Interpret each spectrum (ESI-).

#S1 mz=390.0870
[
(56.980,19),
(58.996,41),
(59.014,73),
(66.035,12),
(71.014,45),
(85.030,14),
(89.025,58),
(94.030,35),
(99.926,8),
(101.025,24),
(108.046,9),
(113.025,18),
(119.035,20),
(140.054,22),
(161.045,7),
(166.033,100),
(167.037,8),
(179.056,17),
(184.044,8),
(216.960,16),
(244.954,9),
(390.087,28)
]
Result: Formula candidates: C15H20NO9S-, score 0.89. Top candidate: [M-H]- of C15H21NO9S. If C15H20NO9S-: fragment formulas: 184.044 C8H10NO2S-, 179.056 C6H11O6-, 166.033 C8H8NOS-, 161.045 C6H9O5-, 140.054 C7H10NS-, 119.035 C4H7O4-, 113.025 C5H5O3-, 108.046 C6H6NO-, 101.025 C4H5O3-, 94.030 C5H4NO-, 89.025 C3H5O3-, 85.030 C4H5O2-, 71.014 C3H3O2-, 66.035 C4H4N-, 59.014 C2H3O2-, 58.996 C2H3S-, 56.980 C2HS-. Energy setting: 27.5.

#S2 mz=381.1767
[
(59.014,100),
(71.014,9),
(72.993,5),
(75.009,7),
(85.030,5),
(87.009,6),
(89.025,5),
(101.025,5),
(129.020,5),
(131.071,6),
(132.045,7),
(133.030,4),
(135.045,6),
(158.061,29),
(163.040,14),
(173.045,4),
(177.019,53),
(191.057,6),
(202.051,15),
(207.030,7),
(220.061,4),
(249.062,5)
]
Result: C16H29O10-; most likely C16H30O10 as [M-H]-. No structure assigned. Confidence 0.72. Energy setting: 27.5.
Assigned peaks: 59.014: C2H3O2-; 71.014: C3H3O2-; 72.993: C2HO3-; 75.009: C2H3O3-; 85.030: C4H5O2-; 87.009: C3H3O3-; 89.025: C3H5O3-; 101.025: C4H5O3-; 129.020: C5H5O4-; 131.071: C6H11O3-; 133.030: C8H5O2-; 135.045: C8H7O2-; 163.040: C9H7O3-; 173.045: C7H9O5-; 177.019: C9H5O4-; 191.057: C7H11O6-; 207.030: C10H7O5-; 249.062: C9H13O8-

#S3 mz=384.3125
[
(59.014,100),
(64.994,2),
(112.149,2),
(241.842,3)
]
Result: C22H42NO4-; most likely C22H43NO4 as [M-H]-. No structure assigned. Confidence 0.72. Energy setting: 27.5.
Chance of each structure for C22H43NO4 [M-H]-: [(2R,3S)-2-acetamido-1-hydroxyoctadecan-3-yl] acetate, CCCCCCCCCCCCCCCC(OC(C)=O)C(CO)NC(C)=O (0.14); 1,2-diacetylsphingosine, CCCCCCCCCCCCCCCC(O)C(COC(C)=O)NC(C)=O (0.06); other (0.80)
Assigned peaks: 59.014: C2H3O2-

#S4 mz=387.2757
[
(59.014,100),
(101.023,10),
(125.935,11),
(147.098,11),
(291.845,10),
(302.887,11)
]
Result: Ion formula probably C21H39O6-. Confidence 0.85. Energy setting: 27.5.
Assigned peaks: 59.014: C2H3O2-

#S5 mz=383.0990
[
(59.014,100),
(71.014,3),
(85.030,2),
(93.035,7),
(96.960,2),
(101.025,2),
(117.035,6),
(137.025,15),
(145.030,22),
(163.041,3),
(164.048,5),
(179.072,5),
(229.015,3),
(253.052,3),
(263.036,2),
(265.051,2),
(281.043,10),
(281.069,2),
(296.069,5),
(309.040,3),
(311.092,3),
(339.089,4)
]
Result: C17H19O10-; most likely C17H20O10 as [M-H]-. No structure assigned. Confidence 0.82. Energy setting: 27.5.
Assigned peaks: 59.014: C2H3O2-; 93.035: C6H5O-; 117.035: C8H5O-; 137.025: C7H5O3-; 145.030: C9H5O2-; 179.072: C10H11O3-

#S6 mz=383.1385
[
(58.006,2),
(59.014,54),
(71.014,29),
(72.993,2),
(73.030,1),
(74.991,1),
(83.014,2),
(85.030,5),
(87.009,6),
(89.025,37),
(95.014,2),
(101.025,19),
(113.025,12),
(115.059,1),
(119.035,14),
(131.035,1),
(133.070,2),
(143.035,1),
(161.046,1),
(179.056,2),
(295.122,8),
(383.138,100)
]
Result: C15H27O9S-; most likely C15H28O9S as [M-H]-. No structure assigned. Confidence 0.89. Energy setting: 27.5.
Assigned peaks: 59.014: C2H3O2-; 71.014: C3H3O2-; 85.030: C4H5O2-; 87.009: C3H3O3-; 89.025: C3H5O3-; 101.025: C4H5O3-; 113.025: C5H5O3-; 119.035: C4H7O4-; 179.056: C6H11O6-; 295.122: C12H23O6S- loss of C3H4O3; 383.138: C15H27O9S- (precursor)

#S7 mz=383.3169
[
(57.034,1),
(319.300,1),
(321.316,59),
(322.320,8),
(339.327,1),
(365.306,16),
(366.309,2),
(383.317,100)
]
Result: C23H43O4-; most likely C23H44O4 as [M-H]-. No structure assigned. Class: Fatty Acyls. Confidence 0.98. Energy setting: 27.5.
Chance of each structure for C23H44O4 [M-H]-: Tricosanedioic acid, O=C(O)CCCCCCCCCCCCCCCCCCCCCC(=O)O (0.10); other (0.90)
Assigned peaks: 321.316: C22H41O- loss of CH2O3; 365.306: C23H41O3- loss of H2O; 383.317: C23H43O4- (precursor)

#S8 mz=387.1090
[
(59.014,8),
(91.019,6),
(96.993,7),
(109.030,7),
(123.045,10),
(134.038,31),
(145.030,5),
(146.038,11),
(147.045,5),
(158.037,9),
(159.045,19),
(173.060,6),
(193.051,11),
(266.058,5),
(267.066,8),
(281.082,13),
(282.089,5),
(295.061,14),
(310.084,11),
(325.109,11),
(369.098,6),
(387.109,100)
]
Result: Tentatively COc1cc(C2C(C(=O)O)C(c3ccc(O)c(OC)c3)C2C(=O)O)ccc1O or a related isomer (C20H20O8, [M-H]-). Confidence 0.51. Energy setting: 27.5.
Chance of each structure for C20H20O8 [M-H]-: COc1cc(C2C(C(=O)O)C(c3ccc(O)c(OC)c3)C2C(=O)O)ccc1O (0.22); COc1cc(C2C(C(=O)O)C(C(=O)O)C2c2ccc(O)c(OC)c2)ccc1O (0.18); other (0.60)
Assigned peaks: 59.014: C2H3O2-; 96.993: C4HO3-; 109.030: C6H5O2-; 123.045: C7H7O2-; 134.038: C8H6O2-•; 145.030: C9H5O2-; 146.038: C9H6O2-•; 147.045: C9H7O2-; 158.037: C10H6O2-•; 159.045: C10H7O2-; 173.060: C11H9O2-; 193.051: C10H9O4-; 266.058: C16H10O4-•; 267.066: C16H11O4-; 281.082: C17H13O4-; 282.089: C17H14O4-•; 295.061: C17H11O5- loss of C3H8O3; 325.109: C19H17O5- loss of CH2O3; 369.098: C20H17O7- loss of H2O; 387.109: C20H19O8- (precursor)

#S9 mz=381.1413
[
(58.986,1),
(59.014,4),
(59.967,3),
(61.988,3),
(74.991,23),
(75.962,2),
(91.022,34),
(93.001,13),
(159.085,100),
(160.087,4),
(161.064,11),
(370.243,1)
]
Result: Formula candidates: C19H26ClN2O2S-, score 0.22; C16H29O6S2-, score 0.08. Energy setting: 27.5.

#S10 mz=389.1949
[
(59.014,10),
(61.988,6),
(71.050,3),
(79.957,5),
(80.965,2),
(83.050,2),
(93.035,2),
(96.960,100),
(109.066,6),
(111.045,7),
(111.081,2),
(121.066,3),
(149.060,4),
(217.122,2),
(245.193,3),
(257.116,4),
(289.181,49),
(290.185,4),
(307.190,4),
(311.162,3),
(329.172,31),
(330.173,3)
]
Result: Low-mass fragments fit 111.045 C6H7O2-, 109.066 C7H9O-, 59.014 C2H3O2-. Energy setting: 27.5.

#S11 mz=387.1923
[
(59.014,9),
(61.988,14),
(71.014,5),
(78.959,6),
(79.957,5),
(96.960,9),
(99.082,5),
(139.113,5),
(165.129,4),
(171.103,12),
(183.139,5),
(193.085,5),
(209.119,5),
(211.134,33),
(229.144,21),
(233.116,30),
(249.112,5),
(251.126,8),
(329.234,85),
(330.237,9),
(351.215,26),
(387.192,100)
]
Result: Precursor loses HCl to 351.215. Low-mass fragments fit 171.103 C9H15O3-, 139.113 C9H15O-, 99.082 C6H11O-, 71.014 C3H3O2-, 59.014 C2H3O2-. Energy setting: 27.5.

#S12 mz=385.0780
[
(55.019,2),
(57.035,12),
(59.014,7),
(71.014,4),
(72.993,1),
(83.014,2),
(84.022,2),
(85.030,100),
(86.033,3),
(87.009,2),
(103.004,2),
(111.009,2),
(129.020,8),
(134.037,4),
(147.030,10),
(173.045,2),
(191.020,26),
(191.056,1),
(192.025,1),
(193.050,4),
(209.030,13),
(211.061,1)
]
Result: [M-H]- of C16H18O11, probably O-Feruloylgalactaric acid, COc1cc(C=CC(=O)OC(C(=O)O)C(O)C(O)C(O)C(=O)O)ccc1O. Class: Organooxygen compounds. Confidence 0.82. Energy setting: 27.5.
Chance of each structure for C16H18O11 [M-H]-: O-Feruloylgalactaric acid, COc1cc(C=CC(=O)OC(C(=O)O)C(O)C(O)C(O)C(=O)O)ccc1O (0.82); other (0.18)
Assigned peaks: 57.035: C3H5O-; 59.014: C2H3O2- acetate or sugar cross-ring ion; 85.030: C4H5O2-; 129.020: C5H5O4-; 147.030: C5H7O5-; 191.020: C6H7O7- (piece *C(C(=O)O)C(O)C(O)C(O)C(=O)O); 209.030: C6H9O8- (piece *OC(C(=O)O)C(O)C(O)C(O)C(=O)O)

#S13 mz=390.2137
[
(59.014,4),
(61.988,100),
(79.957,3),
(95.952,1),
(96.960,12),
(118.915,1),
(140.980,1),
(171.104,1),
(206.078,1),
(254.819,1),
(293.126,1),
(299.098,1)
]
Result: Formula candidates: C18H32NO8-, score 0.83. Energy setting: 27.5.

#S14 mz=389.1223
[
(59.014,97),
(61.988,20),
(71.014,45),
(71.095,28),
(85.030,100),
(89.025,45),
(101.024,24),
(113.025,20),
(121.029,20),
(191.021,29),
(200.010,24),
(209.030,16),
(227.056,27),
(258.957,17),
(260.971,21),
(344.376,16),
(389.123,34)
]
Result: Low-mass fragments fit 121.029 C7H5O2-, 101.024 C4H5O3-, 89.025 C3H5O3-, 85.030 C4H5O2-, 71.014 C3H3O2-, 59.014 C2H3O2-. Often a marker: 89.025 (lactate); isomers are possible. Energy setting: 27.5.

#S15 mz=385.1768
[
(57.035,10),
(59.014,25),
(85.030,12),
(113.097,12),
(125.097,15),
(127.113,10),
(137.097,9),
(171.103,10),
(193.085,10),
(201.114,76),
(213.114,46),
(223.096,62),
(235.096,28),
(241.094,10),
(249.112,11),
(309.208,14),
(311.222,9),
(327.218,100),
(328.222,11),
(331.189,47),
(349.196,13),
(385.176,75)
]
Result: Reads as metal adduct ion. Confidence 0.51. Energy setting: 27.5.

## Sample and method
Species named by the depositors: Phyllostachys edulis
Acquired on: Q Exactive
Data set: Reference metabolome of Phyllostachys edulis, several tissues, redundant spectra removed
